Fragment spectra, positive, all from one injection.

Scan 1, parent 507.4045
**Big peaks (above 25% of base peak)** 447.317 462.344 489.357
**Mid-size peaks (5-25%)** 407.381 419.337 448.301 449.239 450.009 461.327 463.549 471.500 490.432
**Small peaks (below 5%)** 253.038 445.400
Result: Tentative composition C31H55O5+. This scan alone may not settle the call. Some main peaks are unassigned, so the spectrum may be mixed. Eluted at 85.8 min.

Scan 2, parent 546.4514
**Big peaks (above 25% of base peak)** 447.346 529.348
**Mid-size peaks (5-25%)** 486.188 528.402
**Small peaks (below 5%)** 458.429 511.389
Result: Tentative composition C34H60NO4+. Eluted at 85.9 min.
Peak assignments: m/z 447.346 C28H47O4+ (loss of C6H13N)

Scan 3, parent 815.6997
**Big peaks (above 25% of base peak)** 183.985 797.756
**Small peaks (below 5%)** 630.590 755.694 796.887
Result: Tentative composition C47H96N2O6P+. This scan alone may not settle the call. Some main peaks are unassigned, so the spectrum may be mixed. Eluted at 85.9 min.

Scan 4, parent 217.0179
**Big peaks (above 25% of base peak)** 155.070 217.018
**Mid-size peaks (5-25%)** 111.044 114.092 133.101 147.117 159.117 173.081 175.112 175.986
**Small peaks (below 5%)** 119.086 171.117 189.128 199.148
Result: Small ions: 111.044 C6H7O2+. Eluted at 85.9 min.

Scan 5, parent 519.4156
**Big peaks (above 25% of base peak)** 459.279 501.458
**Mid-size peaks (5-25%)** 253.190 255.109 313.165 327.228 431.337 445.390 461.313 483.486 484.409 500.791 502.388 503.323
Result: Tentative composition C31H55N2O4+. This scan alone may not settle the call. Eluted at 86.0 min.

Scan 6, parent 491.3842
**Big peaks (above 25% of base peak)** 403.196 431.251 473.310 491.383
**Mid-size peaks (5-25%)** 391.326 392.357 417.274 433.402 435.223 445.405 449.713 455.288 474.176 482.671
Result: Tentative composition C29H51N2O4+. This scan alone may not settle the call. Some main peaks are unassigned, so the spectrum may be mixed. Eluted at 86.0 min.

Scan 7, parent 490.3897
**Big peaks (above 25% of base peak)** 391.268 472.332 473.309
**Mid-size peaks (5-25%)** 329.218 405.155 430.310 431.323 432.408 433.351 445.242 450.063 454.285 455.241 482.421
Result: Tentative composition C30H52NO4+. Some main peaks are unassigned, so the spectrum may be mixed. Eluted at 86.1 min.

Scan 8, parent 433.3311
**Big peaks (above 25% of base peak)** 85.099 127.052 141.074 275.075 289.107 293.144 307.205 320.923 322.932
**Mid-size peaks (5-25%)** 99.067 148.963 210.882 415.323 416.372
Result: Tentative composition C27H45O4+. Some main peaks are unassigned, so the spectrum may be mixed. Eluted at 86.1 min.

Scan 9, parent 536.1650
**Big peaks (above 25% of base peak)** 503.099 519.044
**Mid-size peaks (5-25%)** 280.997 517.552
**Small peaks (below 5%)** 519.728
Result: Likely siloxane background ion. This scan alone may not settle the call. Eluted at 86.2 min.

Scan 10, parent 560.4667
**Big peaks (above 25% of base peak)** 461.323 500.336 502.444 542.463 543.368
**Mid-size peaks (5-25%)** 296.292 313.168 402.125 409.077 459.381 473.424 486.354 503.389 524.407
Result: Tentative composition C35H62NO4+. Eluted at 86.3 min.

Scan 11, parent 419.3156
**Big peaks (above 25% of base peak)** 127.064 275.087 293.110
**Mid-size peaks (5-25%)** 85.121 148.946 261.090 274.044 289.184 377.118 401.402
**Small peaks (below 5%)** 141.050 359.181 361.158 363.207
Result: Tentative composition C26H43O4+. This scan alone may not settle the call. Some main peaks are unassigned, so the spectrum may be mixed. Eluted at 86.5 min.

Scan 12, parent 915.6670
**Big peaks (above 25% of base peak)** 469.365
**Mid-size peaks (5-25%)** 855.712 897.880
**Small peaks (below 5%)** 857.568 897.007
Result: Tentative composition C56H92NaO8+. This scan alone may not settle the call. Eluted at 86.6 min.
Peak assignments: m/z 469.365 C29H50NaO3+

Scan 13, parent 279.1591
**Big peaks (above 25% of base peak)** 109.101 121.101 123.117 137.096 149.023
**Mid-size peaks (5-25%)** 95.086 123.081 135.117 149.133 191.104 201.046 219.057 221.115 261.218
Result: C16H23O4+; most likely C16H22O4 as [M+H]+. No structure assigned. Eluted at 86.6 min.
Peak assignments: m/z 149.133 C11H17+ (loss of C5H6O4); m/z 149.023 C8H5O3+ (loss of C8H18O); m/z 137.096 C9H13O+ (loss of C7H10O3); m/z 135.117 C10H15+ (loss of C6H8O4); m/z 123.117 C9H15+ (loss of C7H8O4); m/z 123.081 C8H11O+ (loss of C8H12O3); m/z 121.101 C9H13+ (loss of C7H10O4); m/z 109.101 C8H13+ (loss of C8H10O4); m/z 95.086 C7H11+ (loss of C9H12O4)

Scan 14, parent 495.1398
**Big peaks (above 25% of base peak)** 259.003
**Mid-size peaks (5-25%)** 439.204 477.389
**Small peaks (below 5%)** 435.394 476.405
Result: Formula candidates: C25H23N2O9+ 0.12. Eluted at 86.7 min.

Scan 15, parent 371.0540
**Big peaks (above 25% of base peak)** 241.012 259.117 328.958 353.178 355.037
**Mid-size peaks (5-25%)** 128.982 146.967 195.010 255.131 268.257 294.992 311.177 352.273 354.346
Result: Likely metal adduct ion. This scan alone may not settle the call. Eluted at 86.7 min.

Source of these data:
Sample origin: Mus musculus
Mass spectrometer: LTQ Orbitrap Velos Pro
Method: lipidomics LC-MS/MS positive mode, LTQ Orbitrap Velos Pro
Time: 1 days
Material: lung
Dataset: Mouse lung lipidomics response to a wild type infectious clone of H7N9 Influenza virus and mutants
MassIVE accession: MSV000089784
